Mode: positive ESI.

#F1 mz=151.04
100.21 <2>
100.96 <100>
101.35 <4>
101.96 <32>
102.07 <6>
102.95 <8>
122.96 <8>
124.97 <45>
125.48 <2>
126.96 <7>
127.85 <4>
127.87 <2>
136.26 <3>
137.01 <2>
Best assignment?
Likely inorganic or metal-containing ion. This scan alone may not settle the call. Confidence 0.78. tR 30.5 min.

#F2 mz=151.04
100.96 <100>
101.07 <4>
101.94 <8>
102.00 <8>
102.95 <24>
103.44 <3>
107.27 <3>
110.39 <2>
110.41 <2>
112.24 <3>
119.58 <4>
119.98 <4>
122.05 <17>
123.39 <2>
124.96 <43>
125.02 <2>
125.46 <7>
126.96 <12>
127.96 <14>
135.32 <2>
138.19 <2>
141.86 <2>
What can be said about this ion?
Likely inorganic or metal-containing ion. This scan alone may not settle the call. Confidence 0.77. tR 30.6 min.

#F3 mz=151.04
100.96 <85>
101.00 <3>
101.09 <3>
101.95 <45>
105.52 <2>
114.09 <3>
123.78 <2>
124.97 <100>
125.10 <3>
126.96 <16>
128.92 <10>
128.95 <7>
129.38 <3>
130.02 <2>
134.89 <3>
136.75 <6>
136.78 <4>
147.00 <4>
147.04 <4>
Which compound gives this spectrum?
Likely inorganic or metal-containing ion. This scan alone may not settle the call. Confidence 0.78. tR 30.7 min.

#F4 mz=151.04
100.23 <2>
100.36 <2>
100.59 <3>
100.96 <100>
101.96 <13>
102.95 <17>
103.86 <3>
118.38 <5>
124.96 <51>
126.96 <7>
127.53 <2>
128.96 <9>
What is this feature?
Likely inorganic or metal-containing ion. This scan alone may not settle the call. Confidence 0.76. tR 30.9 min.

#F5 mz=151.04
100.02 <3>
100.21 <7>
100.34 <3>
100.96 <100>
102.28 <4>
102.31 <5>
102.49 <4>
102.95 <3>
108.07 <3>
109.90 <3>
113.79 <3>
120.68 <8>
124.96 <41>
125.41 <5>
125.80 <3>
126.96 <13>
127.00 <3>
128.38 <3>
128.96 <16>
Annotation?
Likely inorganic or metal-containing ion. This scan alone may not settle the call. Confidence 0.78. tR 31.3 min.

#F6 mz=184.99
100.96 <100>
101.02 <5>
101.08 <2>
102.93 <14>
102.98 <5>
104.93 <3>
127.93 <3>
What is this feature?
Likely inorganic or metal-containing ion. This scan alone may not settle the call. Confidence 0.72. tR 32.1 min.

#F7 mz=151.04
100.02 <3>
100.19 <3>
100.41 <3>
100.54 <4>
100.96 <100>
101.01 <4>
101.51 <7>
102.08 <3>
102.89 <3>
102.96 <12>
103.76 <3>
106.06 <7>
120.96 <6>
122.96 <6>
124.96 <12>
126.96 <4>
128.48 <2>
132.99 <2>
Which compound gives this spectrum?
Likely inorganic or metal-containing ion. This scan alone may not settle the call. Confidence 0.78. tR 32.4 min.

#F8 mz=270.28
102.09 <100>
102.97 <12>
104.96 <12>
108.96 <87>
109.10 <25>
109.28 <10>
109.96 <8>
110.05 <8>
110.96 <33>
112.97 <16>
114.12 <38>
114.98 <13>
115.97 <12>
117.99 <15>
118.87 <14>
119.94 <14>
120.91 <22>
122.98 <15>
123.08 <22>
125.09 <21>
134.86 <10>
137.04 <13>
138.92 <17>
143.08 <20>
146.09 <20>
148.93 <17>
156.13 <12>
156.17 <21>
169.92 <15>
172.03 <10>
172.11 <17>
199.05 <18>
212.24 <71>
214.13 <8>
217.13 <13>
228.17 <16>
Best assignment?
Tentative composition C17H36NO+. Another ion of the same compound would help confirm this. tR 33.5 min.

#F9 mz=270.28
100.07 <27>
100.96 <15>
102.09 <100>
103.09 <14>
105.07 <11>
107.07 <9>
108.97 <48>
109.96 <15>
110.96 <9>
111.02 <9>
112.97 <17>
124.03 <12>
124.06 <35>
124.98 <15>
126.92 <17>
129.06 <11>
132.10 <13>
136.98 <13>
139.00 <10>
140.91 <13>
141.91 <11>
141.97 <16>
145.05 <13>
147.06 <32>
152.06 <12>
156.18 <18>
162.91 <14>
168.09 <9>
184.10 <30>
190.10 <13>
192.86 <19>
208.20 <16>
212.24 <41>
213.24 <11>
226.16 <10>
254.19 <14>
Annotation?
Tentative composition C17H36NO+. Another ion of the same compound would help confirm this. tR 33.6 min.

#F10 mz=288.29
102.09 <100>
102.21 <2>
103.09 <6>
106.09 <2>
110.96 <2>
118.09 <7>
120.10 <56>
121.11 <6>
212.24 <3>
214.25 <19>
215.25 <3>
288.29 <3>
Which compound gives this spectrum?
C17H38NO2+; most likely C17H38NO2 as [M]+. No structure assigned. This scan alone may not settle the call. Confidence 0.79. tR 33.7 min.
Chance of each structure for C17H38NO2 [M]+: dodecyl-bis(2-hydroxyethyl)-methylazanium, CCCCCCCCCCCC[N+](C)(CCO)CCO (0.19); 2,3-dihydroxypropyl-dodecyl-dimethylazanium, CCCCCCCCCCCC[N+](C)(C)CC(O)CO (0.13); none of these (0.68)

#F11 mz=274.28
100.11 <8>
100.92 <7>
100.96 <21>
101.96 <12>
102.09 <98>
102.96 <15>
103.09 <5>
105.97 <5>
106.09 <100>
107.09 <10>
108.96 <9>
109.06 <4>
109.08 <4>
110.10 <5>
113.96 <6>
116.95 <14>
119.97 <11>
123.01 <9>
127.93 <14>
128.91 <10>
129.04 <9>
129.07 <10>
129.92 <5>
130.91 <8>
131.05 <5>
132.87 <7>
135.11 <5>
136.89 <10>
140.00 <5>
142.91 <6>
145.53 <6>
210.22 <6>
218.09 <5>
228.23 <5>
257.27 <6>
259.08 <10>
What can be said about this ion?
The ion is C16H36NO2+. This scan alone may not settle the call. tR 33.7 min.

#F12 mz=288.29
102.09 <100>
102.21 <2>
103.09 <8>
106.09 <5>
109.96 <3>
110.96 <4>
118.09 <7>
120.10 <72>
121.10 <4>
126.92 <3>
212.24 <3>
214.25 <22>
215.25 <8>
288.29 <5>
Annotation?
Tentative composition C17H38NO2+. This scan alone may not settle the call. Confidence 0.77. tR 33.8 min.
Chance of each structure for C17H34O2 [M+NH4]+: Methyl hexadecanoate, CCCCCCCCCCCCCCCC(=O)OC (0.17); FA 17:0, CCCCCCCCCCCCCCCCC(=O)O (0.09); none of these (0.74)

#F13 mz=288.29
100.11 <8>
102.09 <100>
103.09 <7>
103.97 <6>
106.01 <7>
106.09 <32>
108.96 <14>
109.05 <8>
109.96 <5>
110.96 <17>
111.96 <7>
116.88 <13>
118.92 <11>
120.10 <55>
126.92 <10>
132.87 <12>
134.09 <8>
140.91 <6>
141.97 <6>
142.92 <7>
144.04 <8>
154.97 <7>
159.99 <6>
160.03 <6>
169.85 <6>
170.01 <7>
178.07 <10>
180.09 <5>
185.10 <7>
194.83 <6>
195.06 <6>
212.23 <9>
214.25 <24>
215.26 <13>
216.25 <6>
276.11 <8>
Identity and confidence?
C17H38NO2+; most likely C17H38NO2 as [M]+. No structure assigned. This scan alone may not settle the call. Confidence 0.87. tR 33.9 min.
Chance of each structure for C17H38NO2 [M]+: dodecyl-bis(2-hydroxyethyl)-methylazanium, CCCCCCCCCCCC[N+](C)(CCO)CCO (0.22); 2,3-dihydroxypropyl-dodecyl-dimethylazanium, CCCCCCCCCCCC[N+](C)(C)CC(O)CO (0.14); none of these (0.64)

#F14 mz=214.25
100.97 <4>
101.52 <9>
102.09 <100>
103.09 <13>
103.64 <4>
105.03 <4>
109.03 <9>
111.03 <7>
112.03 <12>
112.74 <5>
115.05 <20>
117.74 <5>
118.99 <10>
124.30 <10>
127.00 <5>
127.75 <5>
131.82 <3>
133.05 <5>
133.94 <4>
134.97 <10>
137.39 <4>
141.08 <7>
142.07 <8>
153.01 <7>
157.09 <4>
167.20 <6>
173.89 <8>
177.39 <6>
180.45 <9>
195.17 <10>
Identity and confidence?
Tentative composition C14H32N+. This scan alone may not settle the call. tR 34.0 min.

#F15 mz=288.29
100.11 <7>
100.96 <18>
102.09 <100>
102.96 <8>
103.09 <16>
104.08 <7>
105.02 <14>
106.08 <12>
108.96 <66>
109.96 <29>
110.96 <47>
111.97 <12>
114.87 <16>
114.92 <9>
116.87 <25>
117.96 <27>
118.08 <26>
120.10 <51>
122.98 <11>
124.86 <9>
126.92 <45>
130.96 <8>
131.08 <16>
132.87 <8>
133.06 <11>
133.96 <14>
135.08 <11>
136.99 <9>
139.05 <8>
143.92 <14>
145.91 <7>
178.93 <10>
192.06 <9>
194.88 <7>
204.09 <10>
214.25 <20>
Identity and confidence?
The ion is C17H38NO2+. This scan alone may not settle the call. tR 34.0 min.

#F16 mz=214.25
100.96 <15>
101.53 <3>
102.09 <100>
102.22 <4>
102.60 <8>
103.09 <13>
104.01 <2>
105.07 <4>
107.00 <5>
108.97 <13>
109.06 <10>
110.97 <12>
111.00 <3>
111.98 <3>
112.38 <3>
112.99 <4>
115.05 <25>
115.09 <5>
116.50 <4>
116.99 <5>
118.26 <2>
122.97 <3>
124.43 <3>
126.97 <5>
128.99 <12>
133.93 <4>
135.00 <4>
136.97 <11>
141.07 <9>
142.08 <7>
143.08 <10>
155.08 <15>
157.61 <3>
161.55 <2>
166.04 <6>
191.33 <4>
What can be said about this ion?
Tentative composition C14H32N+. This scan alone may not settle the call. tR 34.1 min.

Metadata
Mass spectrometer: 6530 QTOF/MS
Sample: run type: blank
Dataset: sildenafil citrate in vitro metabolism data at human, rat, mouse, monkey, dog microsome
